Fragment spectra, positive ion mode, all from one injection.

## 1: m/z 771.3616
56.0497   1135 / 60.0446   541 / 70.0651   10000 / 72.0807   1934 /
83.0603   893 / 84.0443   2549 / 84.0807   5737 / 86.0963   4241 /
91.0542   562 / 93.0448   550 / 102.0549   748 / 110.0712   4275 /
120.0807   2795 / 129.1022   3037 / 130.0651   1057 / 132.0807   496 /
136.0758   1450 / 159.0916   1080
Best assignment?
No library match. Formula: undetermined. Low-mass fragments fit 159.0916 C10H11N2+, 136.0758 C8H10NO+, 130.0651 C9H8N+, 110.0712 C5H8N3+, 102.0549 C4H8NO2+, 93.0448 C5H5N2+, 91.0542 C7H7+, 86.0963 C5H12N+, 84.0807 C5H10N+, 84.0443 C4H6NO+, 83.0603 C4H7N2+, 72.0807 C4H10N+, 70.0651 C4H8N+, 60.0446 C2H6NO+, 56.0497 C3H6N+. Possible markers: 110.0712 (histidine immonium), 86.0963 (leucine or isoleucine immonium), 84.0807 (lysine or pipecolate immonium). Retention 4.9 min.

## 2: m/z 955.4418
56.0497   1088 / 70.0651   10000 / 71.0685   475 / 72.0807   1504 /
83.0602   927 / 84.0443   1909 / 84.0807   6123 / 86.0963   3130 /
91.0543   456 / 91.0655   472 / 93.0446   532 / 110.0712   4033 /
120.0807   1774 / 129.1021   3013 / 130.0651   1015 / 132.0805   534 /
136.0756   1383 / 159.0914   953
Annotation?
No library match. Formula: undetermined. Low-mass fragments fit 159.0914 C10H11N2+, 136.0756 C8H10NO+, 132.0805 C9H10N+, 130.0651 C9H8N+, 110.0712 C5H8N3+, 93.0446 C5H5N2+, 86.0963 C5H12N+, 84.0807 C5H10N+, 84.0443 C4H6NO+, 83.0602 C4H7N2+, 72.0807 C4H10N+, 70.0651 C4H8N+, 56.0497 C3H6N+. Possible markers: 110.0712 (histidine immonium), 86.0963 (leucine or isoleucine immonium), 84.0807 (lysine or pipecolate immonium). Retention 4.9 min.

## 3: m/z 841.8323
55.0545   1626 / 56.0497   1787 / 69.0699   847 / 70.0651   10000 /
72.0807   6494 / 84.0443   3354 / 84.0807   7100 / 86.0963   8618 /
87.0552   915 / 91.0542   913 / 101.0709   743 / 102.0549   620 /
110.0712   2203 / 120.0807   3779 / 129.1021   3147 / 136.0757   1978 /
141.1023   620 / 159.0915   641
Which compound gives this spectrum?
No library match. Formula: undetermined. Low-mass fragments fit 159.0915 C10H11N2+, 141.1023 C7H13N2O+, 136.0757 C8H10NO+, 110.0712 C5H8N3+, 102.0549 C4H8NO2+, 101.0709 C4H9N2O+, 91.0542 C7H7+, 87.0552 C3H7N2O+, 86.0963 C5H12N+, 84.0807 C5H10N+, 84.0443 C4H6NO+, 72.0807 C4H10N+, 70.0651 C4H8N+, 69.0699 C5H9+, 56.0497 C3H6N+, 55.0545 C4H7+. Possible markers: 136.0757 (tyrosine immonium), 110.0712 (histidine immonium), 86.0963 (leucine or isoleucine immonium). Retention 4.9 min.

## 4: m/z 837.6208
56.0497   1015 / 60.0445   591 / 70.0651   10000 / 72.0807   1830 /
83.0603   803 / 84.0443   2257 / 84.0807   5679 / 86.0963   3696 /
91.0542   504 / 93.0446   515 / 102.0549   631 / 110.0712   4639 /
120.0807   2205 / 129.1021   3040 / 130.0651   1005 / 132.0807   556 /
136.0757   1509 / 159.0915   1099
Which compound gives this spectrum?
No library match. Formula: undetermined. Low-mass fragments fit 159.0915 C10H11N2+, 136.0757 C8H10NO+, 132.0807 C9H10N+, 130.0651 C9H8N+, 110.0712 C5H8N3+, 102.0549 C4H8NO2+, 93.0446 C5H5N2+, 91.0542 C7H7+, 86.0963 C5H12N+, 84.0807 C5H10N+, 84.0443 C4H6NO+, 83.0603 C4H7N2+, 72.0807 C4H10N+, 70.0651 C4H8N+, 60.0445 C2H6NO+, 56.0497 C3H6N+. Possible markers: 136.0757 (tyrosine immonium), 110.0712 (histidine immonium), 86.0963 (leucine or isoleucine immonium). Retention 4.9 min.

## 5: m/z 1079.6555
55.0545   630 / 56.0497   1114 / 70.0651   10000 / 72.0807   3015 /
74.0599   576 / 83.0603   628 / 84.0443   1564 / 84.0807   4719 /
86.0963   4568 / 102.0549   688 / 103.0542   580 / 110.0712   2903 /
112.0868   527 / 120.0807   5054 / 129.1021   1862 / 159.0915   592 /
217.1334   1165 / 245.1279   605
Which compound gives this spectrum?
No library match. Formula: undetermined. Low-mass fragments fit 159.0915 C10H11N2+, 112.0868 C5H10N3+, 110.0712 C5H8N3+, 103.0542 C8H7+, 102.0549 C4H8NO2+, 86.0963 C5H12N+, 84.0807 C5H10N+, 84.0443 C4H6NO+, 83.0603 C4H7N2+, 74.0599 C3H8NO+, 72.0807 C4H10N+, 70.0651 C4H8N+, 56.0497 C3H6N+, 55.0545 C4H7+. Possible markers: 110.0712 (histidine immonium), 86.0963 (leucine or isoleucine immonium), 84.0807 (lysine or pipecolate immonium). Retention 5.0 min.

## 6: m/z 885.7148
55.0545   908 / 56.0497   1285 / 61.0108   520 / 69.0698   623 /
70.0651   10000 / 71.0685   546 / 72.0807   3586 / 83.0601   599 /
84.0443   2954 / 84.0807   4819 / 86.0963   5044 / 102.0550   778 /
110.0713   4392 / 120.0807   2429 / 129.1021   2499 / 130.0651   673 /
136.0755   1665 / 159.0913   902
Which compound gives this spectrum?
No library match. Formula: undetermined. Low-mass fragments fit 159.0913 C10H11N2+, 136.0755 C8H10NO+, 130.0651 C9H8N+, 110.0713 C5H8N3+, 102.0550 C4H8NO2+, 86.0963 C5H12N+, 84.0807 C5H10N+, 84.0443 C4H6NO+, 83.0601 C4H7N2+, 72.0807 C4H10N+, 70.0651 C4H8N+, 69.0698 C5H9+, 56.0497 C3H6N+, 55.0545 C4H7+. Possible markers: 136.0755 (tyrosine immonium), 110.0713 (histidine immonium), 86.0963 (leucine or isoleucine immonium). Retention 4.9 min.

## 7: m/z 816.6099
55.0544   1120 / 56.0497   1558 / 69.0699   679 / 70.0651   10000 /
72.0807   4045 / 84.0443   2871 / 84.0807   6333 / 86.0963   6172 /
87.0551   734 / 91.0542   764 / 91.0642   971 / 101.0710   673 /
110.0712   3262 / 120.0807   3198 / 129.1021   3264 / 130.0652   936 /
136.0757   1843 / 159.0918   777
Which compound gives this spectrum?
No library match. Formula: undetermined. Low-mass fragments fit 159.0918 C10H11N2+, 136.0757 C8H10NO+, 130.0652 C9H8N+, 110.0712 C5H8N3+, 101.0710 C4H9N2O+, 91.0542 C7H7+, 87.0551 C3H7N2O+, 86.0963 C5H12N+, 84.0807 C5H10N+, 84.0443 C4H6NO+, 72.0807 C4H10N+, 70.0651 C4H8N+, 69.0699 C5H9+, 56.0497 C3H6N+, 55.0544 C4H7+. Possible markers: 136.0757 (tyrosine immonium), 110.0712 (histidine immonium), 86.0963 (leucine or isoleucine immonium). Retention 4.9 min.

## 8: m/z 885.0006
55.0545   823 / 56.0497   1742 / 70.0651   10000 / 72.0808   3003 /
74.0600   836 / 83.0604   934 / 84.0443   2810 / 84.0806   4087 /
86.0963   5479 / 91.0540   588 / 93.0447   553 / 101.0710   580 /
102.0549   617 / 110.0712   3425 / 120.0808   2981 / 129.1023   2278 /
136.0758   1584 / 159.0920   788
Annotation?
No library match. Formula: undetermined. Low-mass fragments fit 159.0920 C10H11N2+, 136.0758 C8H10NO+, 110.0712 C5H8N3+, 102.0549 C4H8NO2+, 101.0710 C4H9N2O+, 93.0447 C5H5N2+, 91.0540 C7H7+, 86.0963 C5H12N+, 84.0806 C5H10N+, 84.0443 C4H6NO+, 83.0604 C4H7N2+, 74.0600 C3H8NO+, 72.0808 C4H10N+, 70.0651 C4H8N+, 56.0497 C3H6N+, 55.0545 C4H7+. Possible markers: 136.0758 (tyrosine immonium), 110.0712 (histidine immonium), 86.0963 (leucine or isoleucine immonium). Retention 4.9 min.

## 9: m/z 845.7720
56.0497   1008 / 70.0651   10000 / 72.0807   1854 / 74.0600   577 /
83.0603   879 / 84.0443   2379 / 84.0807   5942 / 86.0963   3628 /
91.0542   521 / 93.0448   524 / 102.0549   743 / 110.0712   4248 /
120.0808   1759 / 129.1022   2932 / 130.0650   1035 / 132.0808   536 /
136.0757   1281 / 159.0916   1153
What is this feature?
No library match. Formula: undetermined. Low-mass fragments fit 159.0916 C10H11N2+, 136.0757 C8H10NO+, 132.0808 C9H10N+, 130.0650 C9H8N+, 110.0712 C5H8N3+, 102.0549 C4H8NO2+, 93.0448 C5H5N2+, 91.0542 C7H7+, 86.0963 C5H12N+, 84.0807 C5H10N+, 84.0443 C4H6NO+, 83.0603 C4H7N2+, 74.0600 C3H8NO+, 72.0807 C4H10N+, 70.0651 C4H8N+, 56.0497 C3H6N+. Possible markers: 110.0712 (histidine immonium), 86.0963 (leucine or isoleucine immonium), 84.0807 (lysine or pipecolate immonium). Retention 4.9 min.

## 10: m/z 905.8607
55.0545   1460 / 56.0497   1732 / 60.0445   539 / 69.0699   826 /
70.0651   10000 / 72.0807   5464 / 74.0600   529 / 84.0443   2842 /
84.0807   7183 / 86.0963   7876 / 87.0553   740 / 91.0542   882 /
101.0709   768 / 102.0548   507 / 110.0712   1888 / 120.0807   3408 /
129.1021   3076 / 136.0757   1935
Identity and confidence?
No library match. Formula: undetermined. Low-mass fragments fit 136.0757 C8H10NO+, 110.0712 C5H8N3+, 102.0548 C4H8NO2+, 101.0709 C4H9N2O+, 91.0542 C7H7+, 87.0553 C3H7N2O+, 86.0963 C5H12N+, 84.0807 C5H10N+, 84.0443 C4H6NO+, 74.0600 C3H8NO+, 72.0807 C4H10N+, 70.0651 C4H8N+, 69.0699 C5H9+, 60.0445 C2H6NO+, 56.0497 C3H6N+, 55.0545 C4H7+. Possible markers: 136.0757 (tyrosine immonium), 110.0712 (histidine immonium), 86.0963 (leucine or isoleucine immonium). Retention 4.9 min.

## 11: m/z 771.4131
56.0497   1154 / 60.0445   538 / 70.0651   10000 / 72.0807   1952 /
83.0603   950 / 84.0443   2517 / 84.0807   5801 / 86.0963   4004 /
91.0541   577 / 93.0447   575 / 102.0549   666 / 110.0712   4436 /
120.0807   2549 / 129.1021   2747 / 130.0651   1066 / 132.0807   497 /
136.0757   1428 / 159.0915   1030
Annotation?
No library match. Formula: undetermined. Low-mass fragments fit 159.0915 C10H11N2+, 136.0757 C8H10NO+, 130.0651 C9H8N+, 110.0712 C5H8N3+, 102.0549 C4H8NO2+, 93.0447 C5H5N2+, 91.0541 C7H7+, 86.0963 C5H12N+, 84.0807 C5H10N+, 84.0443 C4H6NO+, 83.0603 C4H7N2+, 72.0807 C4H10N+, 70.0651 C4H8N+, 60.0445 C2H6NO+, 56.0497 C3H6N+. Possible markers: 110.0712 (histidine immonium), 86.0963 (leucine or isoleucine immonium), 84.0807 (lysine or pipecolate immonium). Retention 4.9 min.

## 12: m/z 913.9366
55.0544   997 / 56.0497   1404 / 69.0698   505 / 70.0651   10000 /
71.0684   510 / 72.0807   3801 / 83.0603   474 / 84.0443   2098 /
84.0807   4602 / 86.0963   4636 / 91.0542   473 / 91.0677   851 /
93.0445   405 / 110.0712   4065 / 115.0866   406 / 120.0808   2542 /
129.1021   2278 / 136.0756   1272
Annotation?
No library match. Formula: undetermined. Low-mass fragments fit 136.0756 C8H10NO+, 110.0712 C5H8N3+, 86.0963 C5H12N+, 84.0807 C5H10N+, 84.0443 C4H6NO+, 72.0807 C4H10N+, 70.0651 C4H8N+, 69.0698 C5H9+, 56.0497 C3H6N+, 55.0544 C4H7+. Possible markers: 110.0712 (histidine immonium), 86.0963 (leucine or isoleucine immonium), 84.0807 (lysine or pipecolate immonium). Retention 4.9 min.

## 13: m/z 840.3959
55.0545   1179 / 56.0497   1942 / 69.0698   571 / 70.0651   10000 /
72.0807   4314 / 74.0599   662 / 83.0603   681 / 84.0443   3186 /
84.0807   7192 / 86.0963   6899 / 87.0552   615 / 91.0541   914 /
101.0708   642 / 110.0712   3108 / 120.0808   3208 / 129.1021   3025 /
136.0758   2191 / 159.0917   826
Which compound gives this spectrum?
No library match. Formula: undetermined. Low-mass fragments fit 159.0917 C10H11N2+, 136.0758 C8H10NO+, 110.0712 C5H8N3+, 101.0708 C4H9N2O+, 91.0541 C7H7+, 87.0552 C3H7N2O+, 86.0963 C5H12N+, 84.0807 C5H10N+, 84.0443 C4H6NO+, 83.0603 C4H7N2+, 74.0599 C3H8NO+, 72.0807 C4H10N+, 70.0651 C4H8N+, 69.0698 C5H9+, 56.0497 C3H6N+, 55.0545 C4H7+. Possible markers: 136.0758 (tyrosine immonium), 110.0712 (histidine immonium), 86.0963 (leucine or isoleucine immonium). Retention 4.9 min.

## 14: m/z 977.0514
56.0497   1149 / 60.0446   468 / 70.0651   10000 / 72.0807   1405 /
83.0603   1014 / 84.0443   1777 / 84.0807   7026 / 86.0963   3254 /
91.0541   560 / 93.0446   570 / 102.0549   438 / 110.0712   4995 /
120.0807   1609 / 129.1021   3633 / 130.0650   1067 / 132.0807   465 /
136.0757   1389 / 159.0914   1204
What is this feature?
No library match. Formula: undetermined. Low-mass fragments fit 159.0914 C10H11N2+, 136.0757 C8H10NO+, 130.0650 C9H8N+, 110.0712 C5H8N3+, 93.0446 C5H5N2+, 91.0541 C7H7+, 86.0963 C5H12N+, 84.0807 C5H10N+, 84.0443 C4H6NO+, 83.0603 C4H7N2+, 72.0807 C4H10N+, 70.0651 C4H8N+, 56.0497 C3H6N+. Possible markers: 110.0712 (histidine immonium), 86.0963 (leucine or isoleucine immonium), 84.0807 (lysine or pipecolate immonium). Retention 4.9 min.

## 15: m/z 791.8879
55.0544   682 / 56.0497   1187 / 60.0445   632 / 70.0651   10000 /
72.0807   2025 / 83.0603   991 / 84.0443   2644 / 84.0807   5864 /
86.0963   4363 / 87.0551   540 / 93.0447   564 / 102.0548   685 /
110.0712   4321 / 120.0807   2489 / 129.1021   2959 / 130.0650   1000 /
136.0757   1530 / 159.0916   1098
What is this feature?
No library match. Formula: undetermined. Low-mass fragments fit 159.0916 C10H11N2+, 136.0757 C8H10NO+, 130.0650 C9H8N+, 110.0712 C5H8N3+, 102.0548 C4H8NO2+, 93.0447 C5H5N2+, 87.0551 C3H7N2O+, 86.0963 C5H12N+, 84.0807 C5H10N+, 84.0443 C4H6NO+, 83.0603 C4H7N2+, 72.0807 C4H10N+, 70.0651 C4H8N+, 60.0445 C2H6NO+, 56.0497 C3H6N+, 55.0544 C4H7+. Possible markers: 136.0757 (tyrosine immonium), 110.0712 (histidine immonium), 86.0963 (leucine or isoleucine immonium). Retention 4.9 min.

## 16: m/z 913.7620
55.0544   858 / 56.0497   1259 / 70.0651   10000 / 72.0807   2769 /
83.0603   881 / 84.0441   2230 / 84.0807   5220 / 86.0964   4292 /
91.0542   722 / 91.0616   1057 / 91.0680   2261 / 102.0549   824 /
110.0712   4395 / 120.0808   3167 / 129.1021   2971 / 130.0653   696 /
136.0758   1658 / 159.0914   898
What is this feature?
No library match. Formula: undetermined. Low-mass fragments fit 159.0914 C10H11N2+, 136.0758 C8H10NO+, 130.0653 C9H8N+, 110.0712 C5H8N3+, 102.0549 C4H8NO2+, 91.0542 C7H7+, 86.0964 C5H12N+, 84.0807 C5H10N+, 84.0441 C4H6NO+, 83.0603 C4H7N2+, 72.0807 C4H10N+, 70.0651 C4H8N+, 56.0497 C3H6N+, 55.0544 C4H7+. Possible markers: 136.0758 (tyrosine immonium), 110.0712 (histidine immonium), 86.0964 (leucine or isoleucine immonium). Retention 4.9 min.

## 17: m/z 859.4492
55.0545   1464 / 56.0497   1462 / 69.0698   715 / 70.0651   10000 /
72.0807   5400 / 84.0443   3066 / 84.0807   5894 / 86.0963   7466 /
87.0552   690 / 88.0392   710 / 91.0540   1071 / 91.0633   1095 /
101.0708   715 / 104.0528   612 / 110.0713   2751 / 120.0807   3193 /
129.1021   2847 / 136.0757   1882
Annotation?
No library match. Formula: undetermined. Low-mass fragments fit 136.0757 C8H10NO+, 110.0713 C5H8N3+, 101.0708 C4H9N2O+, 91.0540 C7H7+, 88.0392 C3H6NO2+, 87.0552 C3H7N2O+, 86.0963 C5H12N+, 84.0807 C5H10N+, 84.0443 C4H6NO+, 72.0807 C4H10N+, 70.0651 C4H8N+, 69.0698 C5H9+, 56.0497 C3H6N+, 55.0545 C4H7+. Possible markers: 136.0757 (tyrosine immonium), 110.0713 (histidine immonium), 86.0963 (leucine or isoleucine immonium). Retention 4.9 min.

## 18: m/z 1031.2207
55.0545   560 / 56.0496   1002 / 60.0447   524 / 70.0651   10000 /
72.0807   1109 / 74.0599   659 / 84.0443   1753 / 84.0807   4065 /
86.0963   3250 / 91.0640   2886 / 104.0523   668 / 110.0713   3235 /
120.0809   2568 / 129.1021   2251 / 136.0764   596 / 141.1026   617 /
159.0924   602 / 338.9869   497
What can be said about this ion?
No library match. Formula: undetermined. Low-mass fragments fit 141.1026 C7H13N2O+, 110.0713 C5H8N3+, 86.0963 C5H12N+, 84.0807 C5H10N+, 84.0443 C4H6NO+, 74.0599 C3H8NO+, 72.0807 C4H10N+, 70.0651 C4H8N+, 60.0447 C2H6NO+, 56.0496 C3H6N+, 55.0545 C4H7+. Possible markers: 110.0713 (histidine immonium), 86.0963 (leucine or isoleucine immonium), 84.0807 (lysine or pipecolate immonium). Retention 4.8 min.

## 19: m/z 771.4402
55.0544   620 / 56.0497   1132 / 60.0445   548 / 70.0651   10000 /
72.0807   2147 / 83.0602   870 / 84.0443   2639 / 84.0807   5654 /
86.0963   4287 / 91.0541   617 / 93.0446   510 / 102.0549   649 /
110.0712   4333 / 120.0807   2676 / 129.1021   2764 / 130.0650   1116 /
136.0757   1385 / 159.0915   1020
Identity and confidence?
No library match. Formula: undetermined. Low-mass fragments fit 159.0915 C10H11N2+, 136.0757 C8H10NO+, 130.0650 C9H8N+, 110.0712 C5H8N3+, 102.0549 C4H8NO2+, 93.0446 C5H5N2+, 91.0541 C7H7+, 86.0963 C5H12N+, 84.0807 C5H10N+, 84.0443 C4H6NO+, 83.0602 C4H7N2+, 72.0807 C4H10N+, 70.0651 C4H8N+, 60.0445 C2H6NO+, 56.0497 C3H6N+, 55.0544 C4H7+. Possible markers: 110.0712 (histidine immonium), 86.0963 (leucine or isoleucine immonium), 84.0807 (lysine or pipecolate immonium). Retention 4.9 min.

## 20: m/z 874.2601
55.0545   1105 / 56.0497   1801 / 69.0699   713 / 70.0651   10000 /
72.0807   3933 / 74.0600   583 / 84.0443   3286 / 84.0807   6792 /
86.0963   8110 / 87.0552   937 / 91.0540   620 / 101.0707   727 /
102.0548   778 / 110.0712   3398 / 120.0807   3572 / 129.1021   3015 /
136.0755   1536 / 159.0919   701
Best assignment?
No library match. Formula: undetermined. Low-mass fragments fit 159.0919 C10H11N2+, 136.0755 C8H10NO+, 110.0712 C5H8N3+, 102.0548 C4H8NO2+, 101.0707 C4H9N2O+, 91.0540 C7H7+, 87.0552 C3H7N2O+, 86.0963 C5H12N+, 84.0807 C5H10N+, 84.0443 C4H6NO+, 74.0600 C3H8NO+, 72.0807 C4H10N+, 70.0651 C4H8N+, 69.0699 C5H9+, 56.0497 C3H6N+, 55.0545 C4H7+. Possible markers: 136.0755 (tyrosine immonium), 110.0712 (histidine immonium), 86.0963 (leucine or isoleucine immonium). Retention 4.9 min.

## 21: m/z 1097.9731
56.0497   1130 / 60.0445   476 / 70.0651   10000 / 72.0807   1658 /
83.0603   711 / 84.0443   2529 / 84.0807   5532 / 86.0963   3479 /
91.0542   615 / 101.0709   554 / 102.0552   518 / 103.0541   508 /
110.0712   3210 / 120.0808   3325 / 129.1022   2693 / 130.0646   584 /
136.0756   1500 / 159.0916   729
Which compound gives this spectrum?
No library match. Formula: undetermined. Low-mass fragments fit 159.0916 C10H11N2+, 136.0756 C8H10NO+, 130.0646 C9H8N+, 110.0712 C5H8N3+, 103.0541 C8H7+, 102.0552 C4H8NO2+, 101.0709 C4H9N2O+, 91.0542 C7H7+, 86.0963 C5H12N+, 84.0807 C5H10N+, 84.0443 C4H6NO+, 83.0603 C4H7N2+, 72.0807 C4H10N+, 70.0651 C4H8N+, 56.0497 C3H6N+. Possible markers: 136.0756 (tyrosine immonium), 110.0712 (histidine immonium), 86.0963 (leucine or isoleucine immonium). Retention 4.8 min.

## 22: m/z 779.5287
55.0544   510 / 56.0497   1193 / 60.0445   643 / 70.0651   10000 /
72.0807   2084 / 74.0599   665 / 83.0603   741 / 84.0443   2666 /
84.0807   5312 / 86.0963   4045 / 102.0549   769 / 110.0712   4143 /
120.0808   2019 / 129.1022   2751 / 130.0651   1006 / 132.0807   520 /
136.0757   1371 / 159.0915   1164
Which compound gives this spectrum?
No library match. Formula: undetermined. Low-mass fragments fit 159.0915 C10H11N2+, 136.0757 C8H10NO+, 132.0807 C9H10N+, 130.0651 C9H8N+, 110.0712 C5H8N3+, 102.0549 C4H8NO2+, 86.0963 C5H12N+, 84.0807 C5H10N+, 84.0443 C4H6NO+, 83.0603 C4H7N2+, 74.0599 C3H8NO+, 72.0807 C4H10N+, 70.0651 C4H8N+, 60.0445 C2H6NO+, 56.0497 C3H6N+, 55.0544 C4H7+. Possible markers: 110.0712 (histidine immonium), 86.0963 (leucine or isoleucine immonium), 84.0807 (lysine or pipecolate immonium). Retention 4.8 min.

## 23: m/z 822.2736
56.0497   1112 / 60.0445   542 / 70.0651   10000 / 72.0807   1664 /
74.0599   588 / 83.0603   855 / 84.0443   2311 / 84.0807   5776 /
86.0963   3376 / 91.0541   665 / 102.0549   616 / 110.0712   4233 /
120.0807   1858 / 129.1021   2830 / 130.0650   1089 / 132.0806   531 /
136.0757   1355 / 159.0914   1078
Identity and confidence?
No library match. Formula: undetermined. Low-mass fragments fit 159.0914 C10H11N2+, 136.0757 C8H10NO+, 132.0806 C9H10N+, 130.0650 C9H8N+, 110.0712 C5H8N3+, 102.0549 C4H8NO2+, 91.0541 C7H7+, 86.0963 C5H12N+, 84.0807 C5H10N+, 84.0443 C4H6NO+, 83.0603 C4H7N2+, 74.0599 C3H8NO+, 72.0807 C4H10N+, 70.0651 C4H8N+, 60.0445 C2H6NO+, 56.0497 C3H6N+. Possible markers: 110.0712 (histidine immonium), 86.0963 (leucine or isoleucine immonium), 84.0807 (lysine or pipecolate immonium). Retention 4.8 min.

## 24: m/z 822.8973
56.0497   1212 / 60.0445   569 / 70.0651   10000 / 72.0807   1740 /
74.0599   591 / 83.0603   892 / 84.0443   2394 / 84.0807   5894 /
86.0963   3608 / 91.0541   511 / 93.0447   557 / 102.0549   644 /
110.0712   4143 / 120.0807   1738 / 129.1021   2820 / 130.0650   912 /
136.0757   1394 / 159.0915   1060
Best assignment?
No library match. Formula: undetermined. Low-mass fragments fit 159.0915 C10H11N2+, 136.0757 C8H10NO+, 130.0650 C9H8N+, 110.0712 C5H8N3+, 102.0549 C4H8NO2+, 93.0447 C5H5N2+, 91.0541 C7H7+, 86.0963 C5H12N+, 84.0807 C5H10N+, 84.0443 C4H6NO+, 83.0603 C4H7N2+, 74.0599 C3H8NO+, 72.0807 C4H10N+, 70.0651 C4H8N+, 60.0445 C2H6NO+, 56.0497 C3H6N+. Possible markers: 110.0712 (histidine immonium), 86.0963 (leucine or isoleucine immonium), 84.0807 (lysine or pipecolate immonium). Retention 4.8 min.

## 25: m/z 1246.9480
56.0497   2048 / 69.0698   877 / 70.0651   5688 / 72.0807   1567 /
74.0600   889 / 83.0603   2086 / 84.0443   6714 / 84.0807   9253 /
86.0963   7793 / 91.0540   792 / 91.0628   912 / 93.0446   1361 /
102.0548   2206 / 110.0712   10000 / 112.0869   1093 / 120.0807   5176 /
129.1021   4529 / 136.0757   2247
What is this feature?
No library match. Formula: undetermined. Low-mass fragments fit 136.0757 C8H10NO+, 112.0869 C5H10N3+, 110.0712 C5H8N3+, 102.0548 C4H8NO2+, 93.0446 C5H5N2+, 91.0540 C7H7+, 86.0963 C5H12N+, 84.0807 C5H10N+, 84.0443 C4H6NO+, 83.0603 C4H7N2+, 74.0600 C3H8NO+, 72.0807 C4H10N+, 70.0651 C4H8N+, 69.0698 C5H9+, 56.0497 C3H6N+. Possible markers: 136.0757 (tyrosine immonium), 110.0712 (histidine immonium), 86.0963 (leucine or isoleucine immonium). Retention 4.8 min.

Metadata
Species: Mus musculus
Acquired on: Q Exactive
Extract: 70% methanol
Genotype: Baat knockout
Material: liver
Data set: BAAT knockout mouse metabolome
Repository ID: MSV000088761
